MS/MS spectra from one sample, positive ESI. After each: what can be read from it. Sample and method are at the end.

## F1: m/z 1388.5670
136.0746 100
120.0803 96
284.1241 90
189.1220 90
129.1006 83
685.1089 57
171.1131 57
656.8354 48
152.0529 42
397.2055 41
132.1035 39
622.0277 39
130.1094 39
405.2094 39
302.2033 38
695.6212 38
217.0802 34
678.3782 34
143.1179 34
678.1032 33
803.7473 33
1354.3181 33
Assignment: Tentatively Urotensin-II, CC(C)C(NC(=O)C1CSSCC(NC(=O)C(CC(=O)O)NC(=O)C2CCCN2C(=O)C(NC(=O)C(N)CCC(=O)O)C(C)O)C(=O)NC(Cc2ccccc2)C(=O)NC(Cc2c[nH]c3ccccc23)C(=O)NC(CCCCN)C(=O)NC(Cc2ccc(O)cc2)C(=O)N1)C(=O)O or a related isomer (C64H85N13O18S2, [M+H]+). Confidence 0.50. Retention 6.8 min.
Candidates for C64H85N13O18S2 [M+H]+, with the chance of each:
0.40 Urotensin-II, CC(C)C(NC(=O)C1CSSCC(NC(=O)C(CC(=O)O)NC(=O)C2CCCN2C(=O)C(NC(=O)C(N)CCC(=O)O)C(C)O)C(=O)NC(Cc2ccccc2)C(=O)NC(Cc2c[nH]c3ccccc23)C(=O)NC(CCCCN)C(=O)NC(Cc2ccc(O)cc2)C(=O)N1)C(=O)O
0.60 something else
Peak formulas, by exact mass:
136.0746: C8H10NO+
143.1179: C7H15N2O+
152.0529: C8H10NS+
171.1131: C8H15N2O2+
189.1220: C8H17N2O3+

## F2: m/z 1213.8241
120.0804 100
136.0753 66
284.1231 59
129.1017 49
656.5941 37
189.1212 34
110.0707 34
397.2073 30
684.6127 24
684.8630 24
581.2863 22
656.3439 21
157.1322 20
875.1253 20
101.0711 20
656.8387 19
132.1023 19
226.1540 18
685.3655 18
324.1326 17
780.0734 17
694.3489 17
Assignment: Fragments with one fitting formula: 101.0711 C4H9N2O+. Retention 6.7 min.

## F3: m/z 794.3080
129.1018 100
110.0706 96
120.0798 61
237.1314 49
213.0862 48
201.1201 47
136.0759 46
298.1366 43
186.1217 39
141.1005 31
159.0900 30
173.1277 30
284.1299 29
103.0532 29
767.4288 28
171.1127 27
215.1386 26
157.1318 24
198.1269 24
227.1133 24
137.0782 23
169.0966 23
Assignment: Unknown. Retention 6.9 min.

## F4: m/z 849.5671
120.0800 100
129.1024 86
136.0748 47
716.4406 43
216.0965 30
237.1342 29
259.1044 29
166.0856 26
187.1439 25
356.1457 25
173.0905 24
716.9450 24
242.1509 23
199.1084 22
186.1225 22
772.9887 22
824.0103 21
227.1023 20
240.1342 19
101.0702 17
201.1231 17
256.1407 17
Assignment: Fragments with one fitting formula: 101.0702 C4H9N2O+. Retention 6.6 min.

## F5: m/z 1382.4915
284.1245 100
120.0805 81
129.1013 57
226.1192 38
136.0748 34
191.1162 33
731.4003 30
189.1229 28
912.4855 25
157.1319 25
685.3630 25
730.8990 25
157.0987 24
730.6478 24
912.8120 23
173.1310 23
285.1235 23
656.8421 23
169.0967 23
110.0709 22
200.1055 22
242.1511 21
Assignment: Not annotated. Retention 6.7 min.

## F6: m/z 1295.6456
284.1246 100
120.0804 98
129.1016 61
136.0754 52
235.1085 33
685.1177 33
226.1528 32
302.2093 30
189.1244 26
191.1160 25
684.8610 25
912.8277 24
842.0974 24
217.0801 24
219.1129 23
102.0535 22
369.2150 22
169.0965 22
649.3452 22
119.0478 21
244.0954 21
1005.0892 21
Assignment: Fragments with one fitting formula: 102.0535 C4H8NO2+. Retention 6.6 min.

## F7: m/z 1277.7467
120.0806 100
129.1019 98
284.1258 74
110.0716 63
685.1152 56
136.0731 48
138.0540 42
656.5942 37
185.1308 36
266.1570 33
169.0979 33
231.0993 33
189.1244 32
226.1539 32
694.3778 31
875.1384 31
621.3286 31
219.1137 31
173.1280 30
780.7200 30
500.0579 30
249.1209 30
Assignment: Unassigned. Retention 6.9 min.

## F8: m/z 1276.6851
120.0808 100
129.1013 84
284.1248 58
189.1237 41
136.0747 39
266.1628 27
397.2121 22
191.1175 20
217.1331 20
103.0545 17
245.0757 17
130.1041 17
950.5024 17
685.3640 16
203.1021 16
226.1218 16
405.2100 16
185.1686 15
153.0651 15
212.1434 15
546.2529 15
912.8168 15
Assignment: Fragments with one fitting formula: 103.0545 C8H7+. Retention 6.7 min.

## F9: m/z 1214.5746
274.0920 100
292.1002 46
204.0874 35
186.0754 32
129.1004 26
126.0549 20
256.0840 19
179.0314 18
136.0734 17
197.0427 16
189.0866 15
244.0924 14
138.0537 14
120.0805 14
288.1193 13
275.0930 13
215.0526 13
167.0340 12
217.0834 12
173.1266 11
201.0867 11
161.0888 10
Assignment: No confident match or formula. Retention 7.0 min.

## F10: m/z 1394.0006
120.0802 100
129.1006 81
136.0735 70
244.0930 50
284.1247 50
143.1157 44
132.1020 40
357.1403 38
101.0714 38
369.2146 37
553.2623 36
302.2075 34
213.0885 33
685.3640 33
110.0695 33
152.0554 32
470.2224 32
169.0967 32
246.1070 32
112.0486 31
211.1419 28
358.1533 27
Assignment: Fragments with one fitting formula: 112.0486 C4H6N3O+, 101.0714 C4H9N2O+. Retention 6.9 min.

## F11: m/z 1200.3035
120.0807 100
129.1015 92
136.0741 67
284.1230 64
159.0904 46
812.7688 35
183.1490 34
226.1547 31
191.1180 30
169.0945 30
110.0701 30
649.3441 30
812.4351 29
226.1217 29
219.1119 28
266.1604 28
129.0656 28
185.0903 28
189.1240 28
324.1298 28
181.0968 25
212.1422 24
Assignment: No confident match or formula. Retention 6.7 min.

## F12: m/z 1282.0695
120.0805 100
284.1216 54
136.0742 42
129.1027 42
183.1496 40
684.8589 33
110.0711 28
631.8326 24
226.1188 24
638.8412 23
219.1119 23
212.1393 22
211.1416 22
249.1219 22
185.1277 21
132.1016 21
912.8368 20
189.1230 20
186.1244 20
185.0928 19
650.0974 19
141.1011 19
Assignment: Not annotated. Retention 6.9 min.

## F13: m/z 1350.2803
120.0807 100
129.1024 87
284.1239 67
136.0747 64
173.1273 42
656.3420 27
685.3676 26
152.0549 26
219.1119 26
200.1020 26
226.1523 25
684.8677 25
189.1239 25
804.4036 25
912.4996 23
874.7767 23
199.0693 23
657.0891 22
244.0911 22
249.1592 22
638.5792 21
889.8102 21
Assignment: No confident match or formula. Retention 6.7 min.

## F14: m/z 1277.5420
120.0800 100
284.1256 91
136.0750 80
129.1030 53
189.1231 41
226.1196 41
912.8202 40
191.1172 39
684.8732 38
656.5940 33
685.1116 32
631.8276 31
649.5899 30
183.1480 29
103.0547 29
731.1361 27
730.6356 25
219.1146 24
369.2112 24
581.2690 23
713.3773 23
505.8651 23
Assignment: Fragments with one fitting formula: 103.0547 C8H7+. Retention 6.7 min.

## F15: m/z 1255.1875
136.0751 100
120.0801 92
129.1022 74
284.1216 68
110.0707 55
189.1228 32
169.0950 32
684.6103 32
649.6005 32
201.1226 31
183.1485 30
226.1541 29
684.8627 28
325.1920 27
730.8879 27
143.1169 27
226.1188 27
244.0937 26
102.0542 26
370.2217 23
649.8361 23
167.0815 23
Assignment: Fragments with one fitting formula: 102.0542 C4H8NO2+. Retention 6.7 min.

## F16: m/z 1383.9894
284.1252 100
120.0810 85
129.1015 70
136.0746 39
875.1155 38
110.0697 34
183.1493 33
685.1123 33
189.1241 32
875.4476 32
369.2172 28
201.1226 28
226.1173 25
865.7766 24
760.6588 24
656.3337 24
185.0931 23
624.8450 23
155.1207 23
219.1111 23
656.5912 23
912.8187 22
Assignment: Unknown. Retention 6.6 min.

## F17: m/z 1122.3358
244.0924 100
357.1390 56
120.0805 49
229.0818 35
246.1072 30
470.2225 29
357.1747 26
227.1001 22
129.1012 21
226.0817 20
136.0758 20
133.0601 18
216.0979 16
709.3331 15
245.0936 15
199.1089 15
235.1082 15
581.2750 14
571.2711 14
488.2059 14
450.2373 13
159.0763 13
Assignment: Unknown. Retention 7.0 min.

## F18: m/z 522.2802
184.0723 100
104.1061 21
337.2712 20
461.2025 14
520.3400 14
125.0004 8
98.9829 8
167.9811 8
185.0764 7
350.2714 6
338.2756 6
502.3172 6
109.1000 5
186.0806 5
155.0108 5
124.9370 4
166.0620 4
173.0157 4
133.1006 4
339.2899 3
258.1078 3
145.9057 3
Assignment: A weak lead: LPS 18:2, C24H44NO9P, [M+H]+. This scan alone may not settle the call. Confidence 0.65. Retention 8.5 min.
Peak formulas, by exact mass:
98.9829: H4O4P+
104.1061: C5H14NO+
109.1000: C8H13+
125.0004: C2H6O4P+
184.0723: C5H15NO4P+
337.2712: C21H37O3+ loss of C3H8NO6P

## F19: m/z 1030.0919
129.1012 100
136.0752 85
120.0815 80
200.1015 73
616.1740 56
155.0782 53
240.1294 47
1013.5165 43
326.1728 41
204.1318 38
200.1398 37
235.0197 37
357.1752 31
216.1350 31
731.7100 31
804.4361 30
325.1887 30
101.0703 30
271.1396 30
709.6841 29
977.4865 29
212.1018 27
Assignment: Fragments with one fitting formula: 101.0703 C4H9N2O+. Retention 7.4 min.

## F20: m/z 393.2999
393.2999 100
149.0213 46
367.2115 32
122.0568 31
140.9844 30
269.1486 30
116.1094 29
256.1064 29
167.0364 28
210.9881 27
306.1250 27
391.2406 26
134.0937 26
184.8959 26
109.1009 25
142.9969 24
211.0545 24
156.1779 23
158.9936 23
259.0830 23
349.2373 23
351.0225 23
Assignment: Tentative composition C24H41O4+. Some main peaks are unassigned, so the spectrum may be mixed. Retention 13.8 min.

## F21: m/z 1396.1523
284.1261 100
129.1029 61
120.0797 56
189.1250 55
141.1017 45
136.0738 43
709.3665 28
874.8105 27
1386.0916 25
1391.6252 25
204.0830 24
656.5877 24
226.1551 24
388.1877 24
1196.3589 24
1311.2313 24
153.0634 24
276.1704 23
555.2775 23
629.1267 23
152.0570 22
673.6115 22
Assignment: No annotation. Retention 6.9 min.

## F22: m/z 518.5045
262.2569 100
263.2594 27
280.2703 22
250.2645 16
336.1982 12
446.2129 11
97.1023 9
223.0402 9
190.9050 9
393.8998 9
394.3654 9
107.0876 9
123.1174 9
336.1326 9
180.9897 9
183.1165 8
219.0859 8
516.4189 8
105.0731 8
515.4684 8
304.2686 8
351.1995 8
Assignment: Fragments with one fitting formula: 123.1174 C9H15+, 97.1023 C7H13+. Retention 13.5 min.

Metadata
Sample origin: Homo sapiens
MS platform: maXis
Sample: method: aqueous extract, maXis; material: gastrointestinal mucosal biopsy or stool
Dataset: Human dataset
Keywords: Human, Gastrointestinal tract
